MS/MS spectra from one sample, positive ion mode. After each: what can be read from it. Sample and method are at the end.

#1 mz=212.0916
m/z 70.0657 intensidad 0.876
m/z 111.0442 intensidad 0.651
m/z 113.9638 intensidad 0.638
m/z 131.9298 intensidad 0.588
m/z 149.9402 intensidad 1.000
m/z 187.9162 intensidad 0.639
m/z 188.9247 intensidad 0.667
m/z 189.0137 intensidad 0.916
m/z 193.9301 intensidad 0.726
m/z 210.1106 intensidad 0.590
Tentative composition C10H14NO4+. This scan alone may not settle the call. Retention 6.5 min.

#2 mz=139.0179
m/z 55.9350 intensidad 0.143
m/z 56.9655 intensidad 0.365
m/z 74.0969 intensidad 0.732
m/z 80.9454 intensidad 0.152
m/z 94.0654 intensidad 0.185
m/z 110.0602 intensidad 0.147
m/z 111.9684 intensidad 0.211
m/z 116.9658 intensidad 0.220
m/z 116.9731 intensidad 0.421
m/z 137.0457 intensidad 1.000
Reads as inorganic or metal-containing ion. This scan alone may not settle the call. Estimated probability 0.78. Retention 6.5 min.

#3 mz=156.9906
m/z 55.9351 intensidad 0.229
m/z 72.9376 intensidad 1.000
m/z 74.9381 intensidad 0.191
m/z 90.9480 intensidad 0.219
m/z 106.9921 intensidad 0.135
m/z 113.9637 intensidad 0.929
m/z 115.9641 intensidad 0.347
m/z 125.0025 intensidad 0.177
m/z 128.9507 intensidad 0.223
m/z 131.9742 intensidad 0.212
Reads as inorganic or metal-containing ion. Estimated probability 0.80. Retention 6.5 min.

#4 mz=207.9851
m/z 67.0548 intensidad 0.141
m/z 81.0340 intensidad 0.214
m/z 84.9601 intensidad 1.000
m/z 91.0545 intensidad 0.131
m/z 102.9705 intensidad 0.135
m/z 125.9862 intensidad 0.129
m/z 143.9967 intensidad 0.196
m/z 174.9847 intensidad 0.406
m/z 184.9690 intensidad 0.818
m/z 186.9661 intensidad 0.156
Likely calcium adduct ion: CaC6H6N3OS+. Estimated probability 0.51. Retention 6.5 min.

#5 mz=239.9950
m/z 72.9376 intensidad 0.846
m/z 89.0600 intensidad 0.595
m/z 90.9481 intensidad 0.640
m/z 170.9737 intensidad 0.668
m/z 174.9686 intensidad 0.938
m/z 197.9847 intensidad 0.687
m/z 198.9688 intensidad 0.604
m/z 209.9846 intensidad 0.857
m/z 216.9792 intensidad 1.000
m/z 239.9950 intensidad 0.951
Reads as inorganic or metal-containing ion. Estimated probability 0.80. Retention 6.5 min.

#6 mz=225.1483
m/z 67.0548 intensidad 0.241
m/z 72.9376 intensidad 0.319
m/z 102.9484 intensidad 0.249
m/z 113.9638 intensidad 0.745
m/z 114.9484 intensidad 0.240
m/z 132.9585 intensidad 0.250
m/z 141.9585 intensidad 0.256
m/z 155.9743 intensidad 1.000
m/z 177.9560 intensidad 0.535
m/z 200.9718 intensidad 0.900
Tentative composition C13H21O3+. This scan alone may not settle the call. Some main peaks are unassigned, so the spectrum may be mixed. Retention 6.5 min.

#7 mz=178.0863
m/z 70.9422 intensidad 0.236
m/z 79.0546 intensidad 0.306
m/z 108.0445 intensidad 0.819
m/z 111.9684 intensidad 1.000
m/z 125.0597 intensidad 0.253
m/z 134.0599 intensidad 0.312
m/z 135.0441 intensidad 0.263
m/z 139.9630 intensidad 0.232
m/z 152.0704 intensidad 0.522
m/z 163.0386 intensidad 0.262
Tentative composition C10H12NO2+. This scan alone may not settle the call. Estimated probability 0.67. Retention 6.5 min.
Peak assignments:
79.0546 C6H7+
108.0445 C6H6NO+
125.0597 C7H9O2+
134.0599 C8H8NO+
135.0441 C8H7O2+
152.0704 C8H10NO2+

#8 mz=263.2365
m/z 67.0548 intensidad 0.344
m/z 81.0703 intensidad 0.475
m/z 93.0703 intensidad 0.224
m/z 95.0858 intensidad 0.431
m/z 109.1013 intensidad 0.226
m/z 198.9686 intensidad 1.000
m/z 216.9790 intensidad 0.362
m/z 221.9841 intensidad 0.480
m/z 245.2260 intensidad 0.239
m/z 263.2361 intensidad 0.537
Composition C18H31O+; not identified further. Estimated probability 1.00. Retention 6.5 min.
Peak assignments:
67.0548 C5H7+
81.0703 C6H9+
93.0703 C7H9+
95.0858 C7H11+
109.1013 C8H13+
245.2260 C18H29+
263.2361 C18H31O+ (precursor)

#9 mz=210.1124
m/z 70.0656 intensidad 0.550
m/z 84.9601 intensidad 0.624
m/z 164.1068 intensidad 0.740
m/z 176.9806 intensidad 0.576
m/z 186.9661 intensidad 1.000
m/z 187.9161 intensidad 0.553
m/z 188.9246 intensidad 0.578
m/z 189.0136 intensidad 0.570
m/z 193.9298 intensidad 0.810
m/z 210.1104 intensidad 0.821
Neutral losses: CH2O2 to 164.1068. Small ions: 70.0656 C4H8N+. No formula scored well. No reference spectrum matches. Retention 6.5 min.

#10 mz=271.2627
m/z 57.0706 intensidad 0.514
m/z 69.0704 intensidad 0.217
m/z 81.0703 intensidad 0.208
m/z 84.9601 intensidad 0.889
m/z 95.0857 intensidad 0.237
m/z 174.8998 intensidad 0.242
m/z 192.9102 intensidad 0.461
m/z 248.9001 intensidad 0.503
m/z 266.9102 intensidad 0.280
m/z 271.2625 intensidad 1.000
Ion C17H35O2+, likely [M+H]+ of C17H34O2; structure open. Retention 6.5 min.

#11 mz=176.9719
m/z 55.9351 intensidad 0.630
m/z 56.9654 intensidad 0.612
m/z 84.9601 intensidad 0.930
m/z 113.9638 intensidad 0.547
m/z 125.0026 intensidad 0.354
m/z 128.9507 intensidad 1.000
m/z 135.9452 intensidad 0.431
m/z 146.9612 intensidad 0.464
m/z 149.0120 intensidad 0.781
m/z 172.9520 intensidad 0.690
Reads as inorganic or metal-containing ion. Estimated probability 0.80. Retention 6.5 min.

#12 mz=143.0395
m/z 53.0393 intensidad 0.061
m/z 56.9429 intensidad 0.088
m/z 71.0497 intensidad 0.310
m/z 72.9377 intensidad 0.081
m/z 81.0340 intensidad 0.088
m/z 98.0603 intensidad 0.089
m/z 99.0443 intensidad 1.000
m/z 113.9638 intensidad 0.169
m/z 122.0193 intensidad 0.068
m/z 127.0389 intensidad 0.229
Reads as inorganic or metal-containing ion. This scan alone may not settle the call. Estimated probability 0.78. Retention 6.5 min.

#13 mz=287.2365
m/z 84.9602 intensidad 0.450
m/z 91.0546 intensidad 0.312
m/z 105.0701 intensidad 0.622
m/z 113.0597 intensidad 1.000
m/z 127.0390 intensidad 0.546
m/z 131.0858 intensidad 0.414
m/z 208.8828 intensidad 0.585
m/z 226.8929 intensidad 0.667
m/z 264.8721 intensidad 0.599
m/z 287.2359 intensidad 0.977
Composition C20H31O+; not identified further. This scan alone may not settle the call. Retention 6.6 min.

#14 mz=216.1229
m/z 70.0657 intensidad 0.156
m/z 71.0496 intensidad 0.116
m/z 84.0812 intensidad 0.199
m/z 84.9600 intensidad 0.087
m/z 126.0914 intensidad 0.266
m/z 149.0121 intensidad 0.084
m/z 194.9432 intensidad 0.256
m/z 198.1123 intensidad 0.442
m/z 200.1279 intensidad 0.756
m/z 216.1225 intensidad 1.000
Tentative composition C10H18NO4+. Estimated probability 0.76. Retention 6.6 min.
Peak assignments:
70.0657 C4H8N+
71.0496 C4H7O+
84.0812 C5H10N+
126.0914 C7H12NO+
198.1123 C10H16NO3+
216.1225 C10H18NO4+ (precursor)

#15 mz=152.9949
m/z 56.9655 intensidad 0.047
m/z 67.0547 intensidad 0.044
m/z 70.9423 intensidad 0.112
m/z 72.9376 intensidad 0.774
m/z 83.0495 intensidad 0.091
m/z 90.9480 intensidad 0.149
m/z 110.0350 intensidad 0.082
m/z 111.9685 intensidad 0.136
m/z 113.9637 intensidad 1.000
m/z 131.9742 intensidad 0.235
Reads as inorganic or metal-containing ion. Estimated probability 0.80. Retention 6.6 min.

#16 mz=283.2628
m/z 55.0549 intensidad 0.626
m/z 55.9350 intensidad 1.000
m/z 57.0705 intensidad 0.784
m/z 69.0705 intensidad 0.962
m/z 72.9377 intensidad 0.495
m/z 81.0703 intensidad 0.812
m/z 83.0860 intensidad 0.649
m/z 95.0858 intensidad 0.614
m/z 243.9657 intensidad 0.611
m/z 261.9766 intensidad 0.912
Composition C18H35O2+; not identified further. Estimated probability 1.00. Retention 6.6 min.
Peak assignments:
55.0549 C4H7+
57.0705 C4H9+
69.0705 C5H9+
81.0703 C6H9+
83.0860 C6H11+
95.0858 C7H11+

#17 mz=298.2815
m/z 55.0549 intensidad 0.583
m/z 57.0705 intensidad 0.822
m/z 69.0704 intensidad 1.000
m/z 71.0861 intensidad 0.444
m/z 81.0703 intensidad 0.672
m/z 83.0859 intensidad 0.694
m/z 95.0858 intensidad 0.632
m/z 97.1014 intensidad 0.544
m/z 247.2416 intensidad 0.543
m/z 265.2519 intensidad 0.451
Tentative composition C19H37O2+. The selected precursor is its M+1 isotope peak. Estimated probability 0.73. Retention 6.6 min.

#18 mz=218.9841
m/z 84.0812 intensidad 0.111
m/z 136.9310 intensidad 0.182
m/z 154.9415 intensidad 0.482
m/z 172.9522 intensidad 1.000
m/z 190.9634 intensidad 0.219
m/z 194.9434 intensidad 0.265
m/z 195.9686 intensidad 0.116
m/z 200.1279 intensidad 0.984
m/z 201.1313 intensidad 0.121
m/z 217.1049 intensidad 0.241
Reads as inorganic or metal-containing ion. This scan alone may not settle the call. Estimated probability 0.78. Retention 6.6 min.

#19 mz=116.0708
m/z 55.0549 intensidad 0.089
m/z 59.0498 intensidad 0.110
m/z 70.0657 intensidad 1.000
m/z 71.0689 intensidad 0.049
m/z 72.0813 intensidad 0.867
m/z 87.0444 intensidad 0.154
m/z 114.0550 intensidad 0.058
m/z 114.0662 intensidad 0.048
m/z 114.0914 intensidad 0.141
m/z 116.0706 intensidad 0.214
Tentatively Proline, O=C(O)C1CCCN1 (C5H9NO2, [M+H]+). Class: Carboxylic acids and derivatives. Estimated probability 0.68. Retention 6.6 min.
Possible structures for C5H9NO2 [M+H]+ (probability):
Proline, O=C(O)C1CCCN1: 0.68
2-imino-3-methylbutanoic acid, CC(C)C(=N)C(=O)O: 0.04
2-(prop-1-enylamino)acetic acid, CC=CNCC(=O)O: 0.03
something else: 0.25
Peak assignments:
55.0549 C4H7+
59.0498 C3H7O+
70.0657 C4H8N+
72.0813 C4H10N+
87.0444 C4H7O2+
116.0706 C5H10NO2+ (precursor)

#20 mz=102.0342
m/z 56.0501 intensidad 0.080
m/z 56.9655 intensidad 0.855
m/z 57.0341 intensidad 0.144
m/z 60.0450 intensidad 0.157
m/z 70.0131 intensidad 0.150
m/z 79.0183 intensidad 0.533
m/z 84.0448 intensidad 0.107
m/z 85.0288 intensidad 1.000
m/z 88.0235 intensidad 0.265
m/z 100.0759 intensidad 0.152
No formula scored well. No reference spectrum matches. Retention 6.7 min.

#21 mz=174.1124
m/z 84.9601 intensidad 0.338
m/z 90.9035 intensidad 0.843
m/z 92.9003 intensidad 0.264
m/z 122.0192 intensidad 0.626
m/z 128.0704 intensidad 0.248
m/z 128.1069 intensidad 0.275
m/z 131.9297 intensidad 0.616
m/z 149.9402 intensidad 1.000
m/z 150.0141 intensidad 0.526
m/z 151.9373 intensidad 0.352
Tentative composition C8H16NO3+. The call may need more than this one scan. Some main peaks are unassigned, so the spectrum may be mixed. Retention 6.7 min.

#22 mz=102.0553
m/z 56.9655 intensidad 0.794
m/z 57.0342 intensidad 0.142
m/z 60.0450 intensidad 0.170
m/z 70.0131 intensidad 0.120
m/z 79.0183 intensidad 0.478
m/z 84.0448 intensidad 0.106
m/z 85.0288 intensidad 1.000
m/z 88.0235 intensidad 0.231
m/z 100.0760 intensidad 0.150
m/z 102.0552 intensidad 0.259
Tentative composition C4H8NO2+. Some main peaks are unassigned, so the spectrum may be mixed. Retention 6.7 min.

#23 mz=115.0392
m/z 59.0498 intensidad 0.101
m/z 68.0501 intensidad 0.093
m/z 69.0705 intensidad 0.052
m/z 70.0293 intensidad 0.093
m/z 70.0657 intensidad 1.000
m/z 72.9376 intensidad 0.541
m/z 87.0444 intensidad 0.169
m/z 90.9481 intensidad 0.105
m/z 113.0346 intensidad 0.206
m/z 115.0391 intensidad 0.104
Neutral losses: CO to 87.0444. Small ions: 87.0444 C4H7O2+, 70.0293 C3H4NO+, 59.0498 C3H7O+. No formula scored well. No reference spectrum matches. Retention 6.7 min.

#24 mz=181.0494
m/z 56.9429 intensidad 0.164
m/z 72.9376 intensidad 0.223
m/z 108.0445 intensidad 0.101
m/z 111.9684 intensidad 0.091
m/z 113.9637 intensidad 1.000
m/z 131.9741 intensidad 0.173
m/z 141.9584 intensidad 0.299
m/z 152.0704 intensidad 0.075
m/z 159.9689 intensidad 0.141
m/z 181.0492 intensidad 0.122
Tentative composition C9H9O4+. The call may need more than this one scan. Some main peaks are unassigned, so the spectrum may be mixed. Retention 6.7 min.

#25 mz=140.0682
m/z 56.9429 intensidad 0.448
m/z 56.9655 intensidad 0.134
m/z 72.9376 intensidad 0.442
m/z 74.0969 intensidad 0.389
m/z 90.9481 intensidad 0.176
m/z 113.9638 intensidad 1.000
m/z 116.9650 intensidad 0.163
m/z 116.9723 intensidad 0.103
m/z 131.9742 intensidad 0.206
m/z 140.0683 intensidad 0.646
Reads as inorganic or metal-containing ion. This scan alone may not settle the call. Estimated probability 0.78. Retention 6.7 min.

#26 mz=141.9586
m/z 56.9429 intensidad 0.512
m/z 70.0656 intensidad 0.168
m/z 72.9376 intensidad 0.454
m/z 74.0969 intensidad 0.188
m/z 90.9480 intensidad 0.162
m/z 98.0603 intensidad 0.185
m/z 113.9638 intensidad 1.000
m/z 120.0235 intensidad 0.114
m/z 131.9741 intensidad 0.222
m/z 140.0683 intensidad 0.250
Likely iron adduct ion: FeC3H4NO2+. Estimated probability 0.97. Retention 6.7 min.

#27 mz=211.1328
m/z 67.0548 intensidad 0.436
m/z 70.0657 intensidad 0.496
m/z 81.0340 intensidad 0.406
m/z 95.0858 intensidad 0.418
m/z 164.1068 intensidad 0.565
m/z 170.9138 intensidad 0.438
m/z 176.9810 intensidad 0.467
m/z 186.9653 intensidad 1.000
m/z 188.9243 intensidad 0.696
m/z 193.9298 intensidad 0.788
Small ions: 95.0858 C7H11+, 81.0340 C5H5O+, 67.0548 C5H7+. No formula scored well. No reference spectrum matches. Retention 6.7 min.

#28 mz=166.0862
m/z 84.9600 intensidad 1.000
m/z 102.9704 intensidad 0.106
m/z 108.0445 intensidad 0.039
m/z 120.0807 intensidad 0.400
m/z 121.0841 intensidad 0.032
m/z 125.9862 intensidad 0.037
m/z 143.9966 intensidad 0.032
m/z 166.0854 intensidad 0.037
Composition C9H12NO2+; not identified further. Some main peaks are unassigned, so the spectrum may be mixed. Retention 6.7 min.

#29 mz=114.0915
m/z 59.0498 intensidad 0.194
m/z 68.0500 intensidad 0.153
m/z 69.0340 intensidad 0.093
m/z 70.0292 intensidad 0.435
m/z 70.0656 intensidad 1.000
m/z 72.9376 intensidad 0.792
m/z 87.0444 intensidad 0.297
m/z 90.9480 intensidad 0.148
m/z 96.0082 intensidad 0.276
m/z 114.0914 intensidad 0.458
Ion C6H12NO+, likely [M+H]+ of C6H11NO; structure open. Estimated probability 0.87. Retention 6.7 min.
Possible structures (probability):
Aminocaproic acid, NCCCCCC(=O)O as [M+H-H2O]+: 0.07
2,4,5-trimethyl-2,5-dihydro-1,3-oxazole, CC1=NC(C)OC1C as [M+H]+: 0.04
2-[[(1E)-buta-1,3-dienyl]amino]ethanol, C=CC=CNCCO as [M+H]+: 0.03
something else: 0.86
Peak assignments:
59.0498 C3H7O+
68.0500 C4H6N+
69.0340 C4H5O+
70.0292 C3H4NO+
70.0656 C4H8N+
114.0914 C6H12NO+ (precursor)

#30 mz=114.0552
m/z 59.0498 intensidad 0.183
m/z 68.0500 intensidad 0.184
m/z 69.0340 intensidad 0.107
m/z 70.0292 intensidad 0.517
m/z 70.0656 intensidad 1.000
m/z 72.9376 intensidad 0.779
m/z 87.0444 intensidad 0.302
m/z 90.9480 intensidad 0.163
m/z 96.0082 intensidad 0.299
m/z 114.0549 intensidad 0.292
Ion C5H8NO2+, likely [M+H]+ of C5H7NO2; structure open. Estimated probability 0.84. Retention 6.8 min.
Peak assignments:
59.0498 C3H7O+
68.0500 C4H6N+
69.0340 C4H5O+
70.0292 C3H4NO+
70.0656 C4H8N+
87.0444 C4H7O2+
114.0549 C5H8NO2+ (precursor)

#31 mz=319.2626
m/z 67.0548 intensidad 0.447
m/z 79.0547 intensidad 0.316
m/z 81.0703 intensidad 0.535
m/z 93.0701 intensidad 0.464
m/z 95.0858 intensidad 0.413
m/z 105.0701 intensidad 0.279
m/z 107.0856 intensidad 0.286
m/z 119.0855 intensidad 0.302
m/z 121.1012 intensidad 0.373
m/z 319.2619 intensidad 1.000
A weak lead: FA 20:3;O methyl ester, C21H36O3, [M+H-H2O]+. Estimated probability 0.74. Retention 6.8 min.
Peak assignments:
67.0548 C5H7+
79.0547 C6H7+
81.0703 C6H9+
93.0701 C7H9+
95.0858 C7H11+
105.0701 C8H9+
107.0856 C8H11+
119.0855 C9H11+
121.1012 C9H13+
319.2619 C21H35O2+ (precursor)

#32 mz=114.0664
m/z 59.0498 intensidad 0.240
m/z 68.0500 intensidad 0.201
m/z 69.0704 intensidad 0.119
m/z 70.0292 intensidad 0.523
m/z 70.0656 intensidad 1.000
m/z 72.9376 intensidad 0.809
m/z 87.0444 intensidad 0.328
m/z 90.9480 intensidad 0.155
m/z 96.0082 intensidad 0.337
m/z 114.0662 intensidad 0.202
Tentative composition C4H8N3O+. Retention 6.8 min.

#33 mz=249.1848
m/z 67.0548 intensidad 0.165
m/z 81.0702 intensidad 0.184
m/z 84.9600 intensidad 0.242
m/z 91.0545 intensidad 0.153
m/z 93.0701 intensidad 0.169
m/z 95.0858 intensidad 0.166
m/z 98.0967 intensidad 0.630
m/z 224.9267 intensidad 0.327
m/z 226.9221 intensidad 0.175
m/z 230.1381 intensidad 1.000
Small ions: 98.0967 C6H12N+, 95.0858 C7H11+, 93.0701 C7H9+, 91.0545 C7H7+, 81.0702 C6H9+, 67.0548 C5H7+. No formula scored well. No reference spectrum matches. Retention 6.8 min.

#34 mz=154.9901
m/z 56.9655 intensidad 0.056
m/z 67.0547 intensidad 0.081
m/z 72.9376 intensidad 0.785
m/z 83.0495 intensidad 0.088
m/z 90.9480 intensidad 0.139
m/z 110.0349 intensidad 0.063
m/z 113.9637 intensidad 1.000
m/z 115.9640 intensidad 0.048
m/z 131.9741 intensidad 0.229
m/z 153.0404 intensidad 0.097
Reads as inorganic or metal-containing ion. Estimated probability 0.80. Retention 6.8 min.

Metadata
Organism or sample type: Mus musculus
MS platform: Q Exactive Plus
Strain: C3H/HeJ
Method: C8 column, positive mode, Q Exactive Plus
Treatment: uninfected, no treatment
Material: liver
Health: healthy
Time: 17 days after infection
Data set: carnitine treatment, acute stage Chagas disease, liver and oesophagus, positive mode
